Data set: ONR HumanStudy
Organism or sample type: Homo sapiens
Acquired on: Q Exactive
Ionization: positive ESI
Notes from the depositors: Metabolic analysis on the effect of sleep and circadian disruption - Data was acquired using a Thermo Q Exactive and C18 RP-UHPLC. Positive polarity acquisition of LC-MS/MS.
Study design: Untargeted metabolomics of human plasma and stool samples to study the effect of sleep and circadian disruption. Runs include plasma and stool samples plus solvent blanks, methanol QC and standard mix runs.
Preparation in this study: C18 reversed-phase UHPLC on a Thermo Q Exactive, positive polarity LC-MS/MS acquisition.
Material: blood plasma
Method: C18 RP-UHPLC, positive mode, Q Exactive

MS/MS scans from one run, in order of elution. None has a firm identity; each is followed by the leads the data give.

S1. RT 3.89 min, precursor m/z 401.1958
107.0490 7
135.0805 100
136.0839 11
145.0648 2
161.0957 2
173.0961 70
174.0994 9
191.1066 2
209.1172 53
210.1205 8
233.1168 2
Ion C23H29O6+, likely [M+H]+ of C23H28O6; structure open.
Annotated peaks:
209.1172 C12H17O3+ (C11H12O3 lost)
173.0961 C12H13O+
135.0805 C9H11O+
107.0490 C7H7O+

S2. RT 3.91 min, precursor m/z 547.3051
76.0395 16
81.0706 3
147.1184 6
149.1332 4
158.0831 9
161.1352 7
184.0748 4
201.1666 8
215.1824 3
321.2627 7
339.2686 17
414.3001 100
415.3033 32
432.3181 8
Tentatively CC(CCC(=O)NCC(=O)O)C1CCC2C3C(O)CC4CC(OS(=O)(=O)O)CCC4(C)C3CCC12C or a related isomer (C26H43NO8S, [M+NH4]+).
Annotated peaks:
414.3001 C23H44NO3S+ (C3H3NO5 lost)
339.2686 C24H35O+
201.1666 C12H25S+
161.1352 C9H21S+
149.1332 C11H17+
76.0395 C2H6NO2+
Candidates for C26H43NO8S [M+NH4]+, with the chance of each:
0.21 CC(CCC(=O)NCC(=O)O)C1CCC2C3C(O)CC4CC(OS(=O)(=O)O)CCC4(C)C3CCC12C
0.05 glycodeoxycholic acid 3-sulfate, CC(CCC(=O)NCC(=O)O)C1CCC2C3CCC4CC(OS(=O)(=O)O)CCC4(C)C3CC(O)C12C
0.03 glycochenodeoxycholic acid 7-sulfate, CC(CCC(=O)NCC(=O)O)C1CCC2C3C(OS(=O)(=O)O)CC4CC(O)CCC4(C)C3CCC12C
0.71 other

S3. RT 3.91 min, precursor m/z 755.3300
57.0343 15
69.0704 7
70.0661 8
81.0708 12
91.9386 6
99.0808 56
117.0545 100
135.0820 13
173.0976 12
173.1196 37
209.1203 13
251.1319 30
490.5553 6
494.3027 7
Small ions: 117.0545 C5H9O3+, 81.0708 C6H9+, 70.0661 C4H8N+, 69.0704 C5H9+, 57.0343 C3H5O+. No formula scored well. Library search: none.

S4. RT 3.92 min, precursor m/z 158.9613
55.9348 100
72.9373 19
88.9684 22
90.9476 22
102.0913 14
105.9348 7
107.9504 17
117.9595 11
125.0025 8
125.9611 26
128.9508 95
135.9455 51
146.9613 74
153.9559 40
Reads as inorganic or metal-containing ion.

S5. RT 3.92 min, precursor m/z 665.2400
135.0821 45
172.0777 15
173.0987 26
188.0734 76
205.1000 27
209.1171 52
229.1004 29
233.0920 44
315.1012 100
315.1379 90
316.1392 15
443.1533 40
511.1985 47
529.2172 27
No formula scored well. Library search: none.

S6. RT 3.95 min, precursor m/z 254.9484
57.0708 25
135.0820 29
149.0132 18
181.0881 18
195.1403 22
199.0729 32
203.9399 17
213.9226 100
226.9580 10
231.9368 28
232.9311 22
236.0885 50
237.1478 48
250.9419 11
Reads as inorganic or metal-containing ion. This scan alone may not settle the call.

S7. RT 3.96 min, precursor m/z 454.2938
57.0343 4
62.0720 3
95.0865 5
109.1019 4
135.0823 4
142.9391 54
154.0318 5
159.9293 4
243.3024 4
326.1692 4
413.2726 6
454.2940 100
Ion formula C26H41NNaO4+; adduct and structure open. This ion alone may not settle the call.

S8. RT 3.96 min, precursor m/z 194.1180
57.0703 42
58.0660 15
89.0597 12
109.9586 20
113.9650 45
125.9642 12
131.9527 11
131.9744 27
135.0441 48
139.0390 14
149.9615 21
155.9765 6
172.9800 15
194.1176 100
Tentative composition C11H16NO2+.

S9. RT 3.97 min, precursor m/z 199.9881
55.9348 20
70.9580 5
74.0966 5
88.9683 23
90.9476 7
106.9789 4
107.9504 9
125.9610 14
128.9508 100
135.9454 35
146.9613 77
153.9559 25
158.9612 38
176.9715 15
Reads as inorganic or metal-containing ion.

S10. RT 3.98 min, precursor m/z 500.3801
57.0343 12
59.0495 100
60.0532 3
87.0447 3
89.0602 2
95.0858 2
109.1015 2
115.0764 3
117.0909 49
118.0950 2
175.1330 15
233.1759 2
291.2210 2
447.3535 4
[M+NH4]+ of C24H50O9, probably PPG (8), CC(O)COC(C)COC(C)COC(C)COC(C)COC(C)COC(C)COC(C)CO.
Annotated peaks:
175.1330 C9H19O3+
117.0909 C6H13O2+
59.0495 C3H7O+
57.0343 C3H5O+
Candidates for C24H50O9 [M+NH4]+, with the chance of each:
0.72 PPG (8), CC(O)COC(C)COC(C)COC(C)COC(C)COC(C)COC(C)COC(C)CO
0.06 CC(O)COC(C)COC(C)COC(C)COCC(C)OCC(C)OCC(C)OCC(C)O
0.22 other

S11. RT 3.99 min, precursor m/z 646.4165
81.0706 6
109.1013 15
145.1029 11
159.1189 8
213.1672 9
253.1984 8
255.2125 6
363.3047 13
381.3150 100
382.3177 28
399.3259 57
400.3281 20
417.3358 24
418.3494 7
Ion formula C33H60NO11+; adduct and structure open. This scan alone may not settle the call.

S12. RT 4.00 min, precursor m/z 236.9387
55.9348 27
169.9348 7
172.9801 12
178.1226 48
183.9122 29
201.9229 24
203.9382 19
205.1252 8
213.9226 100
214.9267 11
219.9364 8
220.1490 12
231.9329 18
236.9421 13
Reads as inorganic or metal-containing ion.

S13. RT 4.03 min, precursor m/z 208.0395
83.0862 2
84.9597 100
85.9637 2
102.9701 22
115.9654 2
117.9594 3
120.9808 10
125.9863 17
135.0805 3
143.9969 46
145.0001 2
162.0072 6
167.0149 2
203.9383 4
Likely calcium adduct ion: CaC7H10N3O2+.

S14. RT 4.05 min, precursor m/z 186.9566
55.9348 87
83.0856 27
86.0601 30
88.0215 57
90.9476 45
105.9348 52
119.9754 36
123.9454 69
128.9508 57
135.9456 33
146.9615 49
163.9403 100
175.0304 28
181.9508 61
Reads as inorganic or metal-containing ion.

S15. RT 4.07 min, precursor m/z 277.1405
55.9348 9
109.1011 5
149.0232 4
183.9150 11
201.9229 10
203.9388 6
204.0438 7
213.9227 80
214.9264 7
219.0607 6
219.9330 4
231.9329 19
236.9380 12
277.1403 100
Tentative composition C14H22NaO4+. This ion alone may not settle the call. Some main peaks are unassigned, so the spectrum may be mixed.

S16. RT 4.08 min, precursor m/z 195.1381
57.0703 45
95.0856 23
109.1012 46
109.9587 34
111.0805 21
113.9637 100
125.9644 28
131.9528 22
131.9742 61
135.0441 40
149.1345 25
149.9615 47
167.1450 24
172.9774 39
Tentative composition C12H19O2+. This scan alone may not settle the call. Some main peaks are unassigned, so the spectrum may be mixed.

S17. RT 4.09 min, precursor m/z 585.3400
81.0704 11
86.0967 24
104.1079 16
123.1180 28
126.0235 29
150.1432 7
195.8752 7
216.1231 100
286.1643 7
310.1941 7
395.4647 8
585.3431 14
Small ions: 123.1180 C9H15+, 104.1079 C5H14NO+, 86.0967 C5H12N+, 81.0704 C6H9+. Commonly read as 104.1079 (choline), 86.0967 (leucine or isoleucine immonium), though other structures fit. No formula scored well. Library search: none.

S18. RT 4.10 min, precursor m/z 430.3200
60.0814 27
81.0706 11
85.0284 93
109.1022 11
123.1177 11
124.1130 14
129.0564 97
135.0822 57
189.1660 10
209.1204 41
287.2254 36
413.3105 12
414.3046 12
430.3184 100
Small ions: 124.1130 C8H14N+, 123.1177 C9H15+, 109.1022 C8H13+, 85.0284 C4H5O2+, 81.0706 C6H9+, 60.0814 C3H10N+. Commonly read as 85.0284 (the acylcarnitine marker), though other structures fit. No formula scored well. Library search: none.

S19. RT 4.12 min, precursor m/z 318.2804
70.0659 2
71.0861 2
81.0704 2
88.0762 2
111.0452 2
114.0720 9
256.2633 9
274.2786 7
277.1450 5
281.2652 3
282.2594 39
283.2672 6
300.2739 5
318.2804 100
Losses from the precursor: 2 H2O to 282.2594. Small ions: 111.0452 C6H7O2+, 88.0762 C4H10NO+, 81.0704 C6H9+, 71.0861 C5H11+. Ranked ion formulas (unconfirmed): C18H37FNO2+, score 0.13. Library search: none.

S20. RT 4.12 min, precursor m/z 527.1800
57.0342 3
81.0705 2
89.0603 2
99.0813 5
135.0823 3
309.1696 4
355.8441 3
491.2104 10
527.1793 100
Small ions: 99.0813 C6H11O+, 89.0603 C4H9O2+, 81.0705 C6H9+, 57.0342 C3H5O+. Commonly read as 89.0603 (polyethylene glycol unit), though other structures fit. No formula scored well. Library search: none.

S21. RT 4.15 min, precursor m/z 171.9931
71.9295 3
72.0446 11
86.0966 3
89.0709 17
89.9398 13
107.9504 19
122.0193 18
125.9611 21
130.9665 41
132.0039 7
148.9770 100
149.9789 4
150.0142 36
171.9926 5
Reads as inorganic or metal-containing ion.

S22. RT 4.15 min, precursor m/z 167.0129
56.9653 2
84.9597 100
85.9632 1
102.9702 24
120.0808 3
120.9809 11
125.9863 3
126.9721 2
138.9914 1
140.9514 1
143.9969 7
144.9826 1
Reads as inorganic or metal-containing ion.

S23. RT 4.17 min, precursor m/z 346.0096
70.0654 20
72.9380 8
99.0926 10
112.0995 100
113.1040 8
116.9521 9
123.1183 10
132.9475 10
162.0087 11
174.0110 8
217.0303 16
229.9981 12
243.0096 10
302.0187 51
Likely iron adduct ion: FeC10H14N2O8+. This scan alone may not settle the call.

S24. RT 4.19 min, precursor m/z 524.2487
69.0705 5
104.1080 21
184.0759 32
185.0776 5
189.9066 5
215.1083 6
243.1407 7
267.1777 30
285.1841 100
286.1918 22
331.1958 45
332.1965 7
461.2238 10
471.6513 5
Small ions: 104.1080 C5H14NO+, 69.0705 C5H9+. Commonly read as 104.1080 (choline), though other structures fit. No formula scored well. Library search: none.

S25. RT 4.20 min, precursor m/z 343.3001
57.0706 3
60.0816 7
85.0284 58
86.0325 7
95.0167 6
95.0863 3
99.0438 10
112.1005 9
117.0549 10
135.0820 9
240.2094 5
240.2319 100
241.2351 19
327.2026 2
Small ions: 117.0549 C5H9O3+, 85.0284 C4H5O2+, 60.0816 C3H10N+. Commonly read as 85.0284 (the acylcarnitine marker), though other structures fit. No formula scored well. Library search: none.

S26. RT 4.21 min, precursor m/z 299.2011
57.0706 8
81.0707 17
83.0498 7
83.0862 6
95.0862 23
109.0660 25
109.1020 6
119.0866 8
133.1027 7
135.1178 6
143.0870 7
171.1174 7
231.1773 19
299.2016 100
Tentatively Norethindrone, C#CC1(O)CCC2C3CCC4=CC(=O)CCC4C3CCC21C (C20H26O2, [M+H]+).
Annotated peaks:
299.2016 C20H27O2+ (precursor)
171.1174 C13H15+ (C7H12O2 lost)
135.1178 C10H15+ (C10H12O2 lost)
119.0866 C9H11+ (C11H16O2 lost)
109.1020 C8H13+ (C12H14O2 lost)
109.0660 C7H9O+ (C13H18O lost)
95.0862 C7H11+
83.0862 C6H11+
83.0498 C5H7O+
81.0707 C6H9+
57.0706 C4H9+
Candidates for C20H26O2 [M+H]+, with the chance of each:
0.69 Norethindrone, C#CC1(O)CCC2C3CCC4=CC(=O)CCC4C3CCC21C
0.11 C#CC1(O)CCC2CC3C(CCC4=CC(=O)CCC43)CC21C
0.08 CC=C1C(=O)CC2C3CCC4=CC(=O)CCC4C3CCC12C
0.04 C#CC1(O)CC2C3CCC4=CC(=O)CCC4C3CCC2(C)C1
0.08 other

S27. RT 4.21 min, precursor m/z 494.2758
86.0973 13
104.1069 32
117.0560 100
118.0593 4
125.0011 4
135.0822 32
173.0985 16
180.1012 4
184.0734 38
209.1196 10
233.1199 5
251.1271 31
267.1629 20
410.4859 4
Small ions: 104.1069 C5H14NO+, 86.0973 C5H12N+. Commonly read as 104.1069 (choline), though other structures fit. No formula scored well. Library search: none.

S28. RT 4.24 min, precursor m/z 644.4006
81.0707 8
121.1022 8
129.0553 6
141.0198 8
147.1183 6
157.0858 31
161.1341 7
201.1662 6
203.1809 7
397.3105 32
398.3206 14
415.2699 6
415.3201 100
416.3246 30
Tentative composition C33H58NO11+. This ion alone may not settle the call.
Annotated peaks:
415.3201 C27H43O3+
415.2699 C22H39O7+
203.1809 C15H23+
157.0858 C8H13O3+
129.0553 C6H9O3+
121.1022 C9H13+
81.0707 C6H9+

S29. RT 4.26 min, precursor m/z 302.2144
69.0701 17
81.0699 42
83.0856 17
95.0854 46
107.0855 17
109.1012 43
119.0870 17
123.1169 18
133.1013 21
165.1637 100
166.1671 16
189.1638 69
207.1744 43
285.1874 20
Tentative composition C16H32NO2S+.
Annotated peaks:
285.1874 C16H29O2S+ (NH3 lost)
207.1744 C14H23O+ (C2H9NOS lost)
189.1638 C14H21+ (C2H11NO2S lost)
165.1637 C12H21+ (C4H11NO2S lost)
133.1013 C10H13+ (C6H19NO2S lost)
123.1169 C9H15+ (C7H17NO2S lost)
109.1012 C8H13+ (C8H19NO2S lost)
107.0855 C8H11+ (C8H21NO2S lost)
95.0854 C7H11+
83.0856 C6H11+
81.0699 C6H9+
69.0701 C5H9+
